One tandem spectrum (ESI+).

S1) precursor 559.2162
strong (>30%): 559.2158 [precursor]
medium (5-30%): 89.0602 [C4H9O2+] 103.0757 [C5H11O2+] 155.0702
weak (<5%): 111.0445 [C6H7O2+] 123.0932 133.0860 147.1015 [C7H15O3+] 149.0728 [C8H14K+] 167.0815 173.0808 207.0541 217.1069 [C10H17O5+] 219.0763 273.0644 289.1114 [C9H21O10+] 299.0802 317.0911
Annotation: Likely formula C24H40O12 ([M+K]+, ion C24H40KO12+). Another ion of the same compound would help confirm this. Confidence 0.83. Eluted at 4.2 min.

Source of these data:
Source: Homo sapiens
Instrument: Q Exactive
Preparation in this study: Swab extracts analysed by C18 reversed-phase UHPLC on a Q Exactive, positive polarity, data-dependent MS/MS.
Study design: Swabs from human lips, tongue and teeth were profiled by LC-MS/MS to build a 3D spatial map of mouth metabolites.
Material: mouth swab
Method: C18 RP-UHPLC, Q Exactive, positive mode
Title: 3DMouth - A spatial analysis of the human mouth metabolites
